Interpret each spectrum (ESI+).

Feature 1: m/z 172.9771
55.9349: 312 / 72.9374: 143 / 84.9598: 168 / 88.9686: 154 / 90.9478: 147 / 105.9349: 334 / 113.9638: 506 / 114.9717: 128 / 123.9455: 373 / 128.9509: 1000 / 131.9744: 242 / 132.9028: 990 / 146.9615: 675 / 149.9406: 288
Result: Likely inorganic or metal-containing ion. tR 18 s.

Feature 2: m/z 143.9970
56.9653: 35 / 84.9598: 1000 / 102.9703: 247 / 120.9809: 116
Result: Likely inorganic or metal-containing ion. tR 19 s.

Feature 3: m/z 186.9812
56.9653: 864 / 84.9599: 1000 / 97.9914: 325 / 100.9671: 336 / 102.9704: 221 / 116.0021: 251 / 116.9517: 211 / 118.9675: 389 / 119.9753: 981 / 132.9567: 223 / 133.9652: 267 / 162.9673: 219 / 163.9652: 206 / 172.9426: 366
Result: Likely inorganic or metal-containing ion. tR 19 s.

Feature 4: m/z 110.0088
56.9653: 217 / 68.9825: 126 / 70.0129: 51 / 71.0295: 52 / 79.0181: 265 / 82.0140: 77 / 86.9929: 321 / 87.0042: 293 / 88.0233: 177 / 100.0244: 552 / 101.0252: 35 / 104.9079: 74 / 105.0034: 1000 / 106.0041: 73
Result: Reads as magnesium adduct ion (MgC3H4NO2+). tR 19 s.

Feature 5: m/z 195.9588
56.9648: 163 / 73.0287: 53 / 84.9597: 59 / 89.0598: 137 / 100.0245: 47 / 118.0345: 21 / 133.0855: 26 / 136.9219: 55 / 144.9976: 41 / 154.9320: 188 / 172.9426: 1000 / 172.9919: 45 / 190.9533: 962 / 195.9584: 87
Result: Likely inorganic or metal-containing ion. tR 19 s.

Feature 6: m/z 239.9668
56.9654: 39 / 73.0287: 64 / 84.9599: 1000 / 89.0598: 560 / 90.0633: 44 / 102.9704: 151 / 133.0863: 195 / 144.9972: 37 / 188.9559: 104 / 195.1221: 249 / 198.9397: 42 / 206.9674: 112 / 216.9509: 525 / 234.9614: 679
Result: Reads as calcium adduct ion (CaC3H6NO9+). tR 20 s.

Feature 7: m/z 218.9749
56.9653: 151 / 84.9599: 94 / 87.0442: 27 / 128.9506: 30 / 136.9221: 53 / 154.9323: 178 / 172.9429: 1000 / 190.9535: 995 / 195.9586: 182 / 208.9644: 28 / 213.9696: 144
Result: Likely inorganic or metal-containing ion. tR 20 s.

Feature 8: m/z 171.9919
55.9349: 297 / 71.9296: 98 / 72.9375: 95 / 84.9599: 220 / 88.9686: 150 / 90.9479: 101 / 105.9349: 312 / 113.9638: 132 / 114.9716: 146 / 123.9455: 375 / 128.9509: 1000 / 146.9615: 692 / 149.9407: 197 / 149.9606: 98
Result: Likely inorganic or metal-containing ion. tR 20 s.

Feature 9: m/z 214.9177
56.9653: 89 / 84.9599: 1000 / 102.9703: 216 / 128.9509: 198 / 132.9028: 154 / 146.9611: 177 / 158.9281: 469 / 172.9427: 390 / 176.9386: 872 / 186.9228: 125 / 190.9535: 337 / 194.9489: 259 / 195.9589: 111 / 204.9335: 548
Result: Likely inorganic or metal-containing ion. tR 20 s.

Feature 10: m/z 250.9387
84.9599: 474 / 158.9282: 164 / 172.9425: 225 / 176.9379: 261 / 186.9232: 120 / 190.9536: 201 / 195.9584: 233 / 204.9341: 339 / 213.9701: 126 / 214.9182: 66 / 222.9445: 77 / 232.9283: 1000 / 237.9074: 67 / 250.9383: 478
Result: Likely inorganic or metal-containing ion. tR 21 s.

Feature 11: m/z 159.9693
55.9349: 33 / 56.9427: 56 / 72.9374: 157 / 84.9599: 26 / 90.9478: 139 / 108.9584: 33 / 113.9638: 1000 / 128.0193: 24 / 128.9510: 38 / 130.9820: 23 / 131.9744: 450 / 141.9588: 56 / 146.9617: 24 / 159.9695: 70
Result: Likely inorganic or metal-containing ion. tR 21 s.

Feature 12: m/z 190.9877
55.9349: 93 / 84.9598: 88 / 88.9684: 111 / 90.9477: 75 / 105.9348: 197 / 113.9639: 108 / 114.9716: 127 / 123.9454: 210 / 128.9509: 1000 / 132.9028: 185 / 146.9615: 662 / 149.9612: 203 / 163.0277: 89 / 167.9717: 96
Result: Likely inorganic or metal-containing ion. tR 21 s.

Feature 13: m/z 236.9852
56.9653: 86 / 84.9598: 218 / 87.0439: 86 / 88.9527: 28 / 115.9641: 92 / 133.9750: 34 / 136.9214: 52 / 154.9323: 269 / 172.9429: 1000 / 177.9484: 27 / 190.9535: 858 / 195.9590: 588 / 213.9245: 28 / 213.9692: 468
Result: Likely inorganic or metal-containing ion. tR 21 s.

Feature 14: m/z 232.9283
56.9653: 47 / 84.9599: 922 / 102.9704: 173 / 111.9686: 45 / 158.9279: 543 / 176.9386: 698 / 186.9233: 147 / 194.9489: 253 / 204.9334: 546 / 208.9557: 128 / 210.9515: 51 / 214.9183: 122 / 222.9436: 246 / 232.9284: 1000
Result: Likely inorganic or metal-containing ion. tR 22 s.

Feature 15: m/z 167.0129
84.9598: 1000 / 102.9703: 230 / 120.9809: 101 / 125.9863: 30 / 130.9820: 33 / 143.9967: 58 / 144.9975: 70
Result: Likely inorganic or metal-containing ion. tR 22 s.

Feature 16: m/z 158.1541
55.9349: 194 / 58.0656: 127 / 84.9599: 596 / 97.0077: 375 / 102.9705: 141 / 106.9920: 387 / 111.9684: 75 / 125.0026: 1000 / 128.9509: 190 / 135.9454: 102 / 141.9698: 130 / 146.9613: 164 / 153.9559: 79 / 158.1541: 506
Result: Ion formula probably C9H20NO+. Much of the strong signal is not assigned to this ion. tR 22 s.

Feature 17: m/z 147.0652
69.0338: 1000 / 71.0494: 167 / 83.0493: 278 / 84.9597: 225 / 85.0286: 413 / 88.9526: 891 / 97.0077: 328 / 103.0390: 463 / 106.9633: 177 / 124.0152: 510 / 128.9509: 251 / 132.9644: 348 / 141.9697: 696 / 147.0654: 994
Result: Composition C6H11O4+; not identified further. Much of the strong signal is not assigned to this ion. tR 22 s.

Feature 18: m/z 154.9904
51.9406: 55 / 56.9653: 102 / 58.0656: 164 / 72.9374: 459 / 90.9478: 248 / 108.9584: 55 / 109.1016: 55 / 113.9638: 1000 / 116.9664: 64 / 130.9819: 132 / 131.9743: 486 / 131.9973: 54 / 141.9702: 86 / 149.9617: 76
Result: Likely inorganic or metal-containing ion. tR 22 s.

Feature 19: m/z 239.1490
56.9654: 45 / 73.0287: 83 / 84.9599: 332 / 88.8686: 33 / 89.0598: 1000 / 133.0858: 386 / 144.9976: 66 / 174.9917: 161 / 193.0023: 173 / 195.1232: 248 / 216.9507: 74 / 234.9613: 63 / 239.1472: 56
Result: [M+H]+ of C10H22O6, probably pentaethylene glycol, OCCOCCOCCOCCOCCO. tR 23 s.
Structure candidates for C10H22O6 [M+H]+, most likely first: pentaethylene glycol, OCCOCCOCCOCCOCCO (83%) | something else (17%)
Assigned peaks: 73.0287 = C3H5O2+ | 89.0598 = C4H9O2+ (*CCOCCO) | 133.0858 = C6H13O3+ (*CCOCCOCCO) | 195.1232 = C8H19O5+ (loss of C2H4O) | 239.1472 = C10H23O6+ precursor

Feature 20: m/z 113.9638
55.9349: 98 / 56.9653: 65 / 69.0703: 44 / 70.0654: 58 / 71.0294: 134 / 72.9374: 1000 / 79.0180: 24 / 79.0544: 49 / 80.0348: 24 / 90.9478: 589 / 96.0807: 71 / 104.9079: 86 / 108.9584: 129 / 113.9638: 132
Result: Reads as iron adduct ion (FeC2H4NO+). tR 23 s.

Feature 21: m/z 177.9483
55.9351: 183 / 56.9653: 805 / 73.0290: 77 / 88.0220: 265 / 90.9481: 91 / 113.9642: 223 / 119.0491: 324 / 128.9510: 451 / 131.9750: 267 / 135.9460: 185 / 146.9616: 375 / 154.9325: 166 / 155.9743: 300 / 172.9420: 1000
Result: Likely inorganic or metal-containing ion. tR 23 s.

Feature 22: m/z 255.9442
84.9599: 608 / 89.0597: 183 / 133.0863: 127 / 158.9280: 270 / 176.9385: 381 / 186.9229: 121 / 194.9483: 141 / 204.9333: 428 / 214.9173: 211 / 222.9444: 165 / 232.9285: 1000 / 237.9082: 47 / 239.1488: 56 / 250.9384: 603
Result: Likely inorganic or metal-containing ion. tR 23 s.

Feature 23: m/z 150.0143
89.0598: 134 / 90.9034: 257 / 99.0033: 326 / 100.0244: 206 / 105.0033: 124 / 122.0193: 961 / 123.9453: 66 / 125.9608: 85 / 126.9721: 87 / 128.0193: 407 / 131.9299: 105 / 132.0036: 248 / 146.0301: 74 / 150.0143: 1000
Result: Mass differences fit H2O to 132.0036, CO to 122.0193. tR 24 s.

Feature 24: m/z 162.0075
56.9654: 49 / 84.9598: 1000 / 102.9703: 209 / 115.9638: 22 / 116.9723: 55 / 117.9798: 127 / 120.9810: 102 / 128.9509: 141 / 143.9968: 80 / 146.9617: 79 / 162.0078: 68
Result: Likely inorganic or metal-containing ion. tR 24 s.

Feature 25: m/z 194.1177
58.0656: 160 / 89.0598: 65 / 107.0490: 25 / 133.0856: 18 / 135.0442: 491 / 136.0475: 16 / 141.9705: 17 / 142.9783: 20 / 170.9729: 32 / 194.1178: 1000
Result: Tentatively (4-carboxyphenyl)methyl-trimethylazanium, C[N+](C)(C)Cc1ccc(C(=O)O)cc1 (C11H16NO2, [M]+). tR 25 s.
Structure candidates for C11H16NO2 [M]+, most likely first: (4-carboxyphenyl)methyl-trimethylazanium, C[N+](C)(C)Cc1ccc(C(=O)O)cc1 (56%) | (3-carboxyphenyl)methyl-trimethylazanium, C[N+](C)(C)Cc1cccc(C(=O)O)c1 (6%) | something else (38%)
Assigned peaks: 58.0656 = C3H8N+ | 107.0490 = C7H7O+ (loss of C4H9NO) | 135.0442 = C8H7O2+ (loss of C3H9N) | 194.1178 = C11H16NO2+ precursor

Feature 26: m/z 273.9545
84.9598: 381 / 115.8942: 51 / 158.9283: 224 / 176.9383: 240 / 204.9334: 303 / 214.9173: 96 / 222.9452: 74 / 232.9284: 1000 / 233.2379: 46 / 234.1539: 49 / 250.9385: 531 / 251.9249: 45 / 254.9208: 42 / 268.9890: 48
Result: Likely inorganic or metal-containing ion. tR 25 s.

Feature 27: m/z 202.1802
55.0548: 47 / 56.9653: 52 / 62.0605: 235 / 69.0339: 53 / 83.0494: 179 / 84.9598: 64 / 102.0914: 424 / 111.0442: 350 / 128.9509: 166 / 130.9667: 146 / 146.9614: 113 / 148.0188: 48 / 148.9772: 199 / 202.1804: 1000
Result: [M+H]+ of C11H23NO2; a weak lead is 4-Hydroxy-1-(2-hydroxyethyl)-2,2,6,6-tetramethylpiperidine, CC1(C)CC(O)CC(C)(C)N1CCO or something close to it. tR 25 s.

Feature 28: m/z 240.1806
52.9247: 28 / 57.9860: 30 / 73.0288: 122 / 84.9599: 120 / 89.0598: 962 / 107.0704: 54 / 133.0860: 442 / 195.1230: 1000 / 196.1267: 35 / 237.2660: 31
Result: Tentatively 3,6,9,12-Tetraoxatetradecan-1-ol, CCOCCOCCOCCOCCO (C10H22O5, [M+NH4]+). tR 26 s.
Structure candidates for C10H22O5 [M+NH4]+, most likely first: 3,6,9,12-Tetraoxatetradecan-1-ol, CCOCCOCCOCCOCCO (59%) | something else (41%)
Assigned peaks: 73.0288 = C3H5O2+ | 89.0598 = C4H9O2+ | 107.0704 = C4H11O3+ | 195.1230 = C8H19O5+ (loss of C2H7N)

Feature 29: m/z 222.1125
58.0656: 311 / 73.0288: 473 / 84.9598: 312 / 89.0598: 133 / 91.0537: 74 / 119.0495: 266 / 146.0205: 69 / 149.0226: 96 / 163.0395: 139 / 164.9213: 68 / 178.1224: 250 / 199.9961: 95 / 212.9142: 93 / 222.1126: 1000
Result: Ion formula probably C12H16NO3+. tR 27 s.
Assigned peaks: 58.0656 = C3H8N+ | 73.0288 = C3H5O2+ | 91.0537 = C7H7+ | 119.0495 = C8H7O+ | 149.0226 = C8H5O3+ (loss of C4H11N) | 163.0395 = C9H7O3+ (loss of C3H9N) | 178.1224 = C11H16NO+ (loss of CO2) | 222.1126 = C12H16NO3+ precursor

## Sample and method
Source given for the study: environmental samples
Mass spectrometer: Q Exactive
Preparation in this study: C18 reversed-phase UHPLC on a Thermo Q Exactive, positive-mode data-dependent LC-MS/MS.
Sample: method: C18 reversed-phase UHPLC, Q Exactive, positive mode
Project: EMP 500 Metabolomics
Accession: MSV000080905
